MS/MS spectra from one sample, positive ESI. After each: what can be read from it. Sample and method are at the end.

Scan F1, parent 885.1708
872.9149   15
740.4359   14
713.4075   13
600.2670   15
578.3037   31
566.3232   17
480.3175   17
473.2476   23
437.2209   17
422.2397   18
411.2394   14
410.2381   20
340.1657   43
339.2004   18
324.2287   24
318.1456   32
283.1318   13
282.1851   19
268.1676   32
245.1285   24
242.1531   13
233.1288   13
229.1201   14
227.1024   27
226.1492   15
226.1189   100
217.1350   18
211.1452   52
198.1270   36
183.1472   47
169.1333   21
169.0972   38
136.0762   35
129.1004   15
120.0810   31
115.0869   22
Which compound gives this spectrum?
Fragments with one fitting formula: 169.0972 C8H13N2O2+, 136.0762 C8H10NO+, 120.0810 C8H10N+, 115.0869 C5H11N2O+. RT 284 s.

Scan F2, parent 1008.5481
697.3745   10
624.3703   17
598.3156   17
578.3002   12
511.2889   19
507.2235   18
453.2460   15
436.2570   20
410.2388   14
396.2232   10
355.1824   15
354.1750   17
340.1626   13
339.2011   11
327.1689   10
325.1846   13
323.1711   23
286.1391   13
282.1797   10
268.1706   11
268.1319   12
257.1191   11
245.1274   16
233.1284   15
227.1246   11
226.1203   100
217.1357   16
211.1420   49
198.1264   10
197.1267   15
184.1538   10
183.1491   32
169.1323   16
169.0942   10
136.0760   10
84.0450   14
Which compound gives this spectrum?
Fragments with one fitting formula: 136.0760 C8H10NO+, 84.0450 C4H6NO+. RT 313 s.

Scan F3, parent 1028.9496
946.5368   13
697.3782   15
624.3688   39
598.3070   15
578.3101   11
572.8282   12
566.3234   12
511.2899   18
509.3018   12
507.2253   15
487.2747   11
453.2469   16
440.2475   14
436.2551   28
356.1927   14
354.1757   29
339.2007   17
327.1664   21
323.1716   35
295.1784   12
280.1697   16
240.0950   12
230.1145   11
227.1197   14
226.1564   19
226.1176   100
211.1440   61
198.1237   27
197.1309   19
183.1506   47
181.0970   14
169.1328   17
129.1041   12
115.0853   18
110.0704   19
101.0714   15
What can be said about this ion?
Fragments with one fitting formula: 110.0704 C5H8N3+, 101.0714 C4H9N2O+. RT 308 s.

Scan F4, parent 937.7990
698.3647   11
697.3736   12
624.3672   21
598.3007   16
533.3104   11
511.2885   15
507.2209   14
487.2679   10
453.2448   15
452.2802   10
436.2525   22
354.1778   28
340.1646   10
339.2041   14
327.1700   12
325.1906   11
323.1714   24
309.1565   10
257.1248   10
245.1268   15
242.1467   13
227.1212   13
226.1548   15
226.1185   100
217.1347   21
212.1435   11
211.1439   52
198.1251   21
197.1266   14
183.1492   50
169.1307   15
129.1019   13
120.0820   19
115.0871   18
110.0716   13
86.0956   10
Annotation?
Fragments with one fitting formula: 115.0871 C5H11N2O+, 86.0956 C5H12N+. RT 297 s.

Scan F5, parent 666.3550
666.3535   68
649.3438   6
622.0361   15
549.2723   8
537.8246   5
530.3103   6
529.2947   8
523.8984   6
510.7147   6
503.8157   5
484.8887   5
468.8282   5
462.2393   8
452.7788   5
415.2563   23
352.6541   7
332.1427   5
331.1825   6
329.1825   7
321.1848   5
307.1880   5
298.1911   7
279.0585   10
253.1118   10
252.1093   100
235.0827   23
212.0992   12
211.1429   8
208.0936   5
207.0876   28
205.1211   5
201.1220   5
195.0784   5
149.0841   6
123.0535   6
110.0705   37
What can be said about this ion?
Likely formula C29H47N9O9 ([M+H]+, ion C29H48N9O9+). Likely class: Polypeptides. A better scan would help confirm this. (p = 0.82). RT 165 s.
Ranked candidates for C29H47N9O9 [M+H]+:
  CCC(C)C(NC(=O)C1CCCN1C(=O)C(CC(N)=O)NC(=O)C(N)Cc1cnc[nH]1)C(=O)NC(CO)C(=O)NC(C(=O)O)C(C)C (in silico) 0.06
  CC(C)CC(NC(=O)C1CCCN1C(=O)C(CC(N)=O)NC(=O)C(N)Cc1cnc[nH]1)C(=O)NC(CO)C(=O)NC(C(=O)O)C(C)C (in silico) 0.04
  something else 0.90
Fragment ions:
  110.0705 = C5H8N3+
  207.0876 = C9H11N4O2+
  235.0827 = C10H11N4O3+
  252.1093 = C10H14N5O3+
  298.1911 = C18H24N3O+
  321.1848 = C22H25O2+
  530.3103 = C26H40N7O5+ (C3H8N2O4 lost)
  666.3535 = C29H48N9O9+ (precursor)

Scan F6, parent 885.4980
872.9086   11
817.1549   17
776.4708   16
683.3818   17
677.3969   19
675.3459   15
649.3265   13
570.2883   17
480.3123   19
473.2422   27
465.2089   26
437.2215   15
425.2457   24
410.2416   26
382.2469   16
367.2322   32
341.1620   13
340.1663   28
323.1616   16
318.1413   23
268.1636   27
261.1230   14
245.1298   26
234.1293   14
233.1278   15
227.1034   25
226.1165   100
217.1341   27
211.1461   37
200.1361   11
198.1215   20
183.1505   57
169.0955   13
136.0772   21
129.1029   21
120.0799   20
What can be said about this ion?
Fragments with one fitting formula: 129.1029 C6H13N2O+, 120.0799 C8H10N+. RT 286 s.

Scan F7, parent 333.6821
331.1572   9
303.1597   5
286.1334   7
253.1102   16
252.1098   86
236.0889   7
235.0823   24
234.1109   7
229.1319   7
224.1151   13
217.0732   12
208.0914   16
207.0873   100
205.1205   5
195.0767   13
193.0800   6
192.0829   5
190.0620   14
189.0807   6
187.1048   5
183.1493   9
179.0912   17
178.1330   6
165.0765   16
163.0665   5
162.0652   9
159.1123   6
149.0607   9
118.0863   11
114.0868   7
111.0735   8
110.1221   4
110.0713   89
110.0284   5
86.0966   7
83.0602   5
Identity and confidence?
Fragments with one fitting formula: 118.0863 C5H12NO2+, 86.0966 C5H12N+, 83.0602 C4H7N2+. RT 163 s.

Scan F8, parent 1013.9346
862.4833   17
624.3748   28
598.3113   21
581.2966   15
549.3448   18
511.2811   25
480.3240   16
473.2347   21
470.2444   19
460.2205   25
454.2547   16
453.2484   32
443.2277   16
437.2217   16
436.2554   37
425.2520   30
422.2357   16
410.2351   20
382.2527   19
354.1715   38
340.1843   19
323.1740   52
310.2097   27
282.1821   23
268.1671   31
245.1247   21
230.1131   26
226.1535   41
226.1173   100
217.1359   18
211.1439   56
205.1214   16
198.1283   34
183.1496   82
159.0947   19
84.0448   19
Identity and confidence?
Fragments with one fitting formula: 84.0448 C4H6NO+. RT 320 s.

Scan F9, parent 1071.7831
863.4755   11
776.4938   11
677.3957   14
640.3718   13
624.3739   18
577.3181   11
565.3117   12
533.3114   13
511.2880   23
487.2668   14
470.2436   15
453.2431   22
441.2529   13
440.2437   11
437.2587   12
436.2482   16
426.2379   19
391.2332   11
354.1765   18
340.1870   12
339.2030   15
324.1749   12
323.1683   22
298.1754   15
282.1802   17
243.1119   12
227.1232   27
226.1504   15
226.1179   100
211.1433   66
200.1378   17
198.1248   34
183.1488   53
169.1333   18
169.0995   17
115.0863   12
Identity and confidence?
Fragments with one fitting formula: 115.0863 C5H11N2O+. RT 324 s.

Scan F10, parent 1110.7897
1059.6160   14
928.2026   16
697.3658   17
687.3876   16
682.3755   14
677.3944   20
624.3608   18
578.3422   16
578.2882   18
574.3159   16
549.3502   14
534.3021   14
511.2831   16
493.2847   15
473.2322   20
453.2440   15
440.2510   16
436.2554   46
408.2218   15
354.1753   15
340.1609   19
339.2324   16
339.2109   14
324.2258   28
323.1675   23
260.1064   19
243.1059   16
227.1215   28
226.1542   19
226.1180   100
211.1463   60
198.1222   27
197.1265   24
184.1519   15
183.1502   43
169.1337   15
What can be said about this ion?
Fragments with one fitting formula: 169.1337 C9H17N2O+. RT 318 s.

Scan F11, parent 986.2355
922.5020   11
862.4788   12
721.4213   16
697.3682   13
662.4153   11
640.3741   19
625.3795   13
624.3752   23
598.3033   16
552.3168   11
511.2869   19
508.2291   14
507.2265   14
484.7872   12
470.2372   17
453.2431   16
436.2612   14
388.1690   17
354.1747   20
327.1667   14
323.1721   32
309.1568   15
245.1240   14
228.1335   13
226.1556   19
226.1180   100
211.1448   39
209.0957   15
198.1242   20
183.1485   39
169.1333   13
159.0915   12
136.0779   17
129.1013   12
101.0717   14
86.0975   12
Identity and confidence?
Fragments with one fitting formula: 159.0915 C10H11N2+, 101.0717 C4H9N2O+. RT 314 s.

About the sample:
Organism: Homo sapiens
Instrument: maXis
Extract: methanol-water (4:1)
Method: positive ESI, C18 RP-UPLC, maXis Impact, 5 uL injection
Material: breast milk
Clinical group: healthy
Tags: breast milk, GNPS, SEED CMI
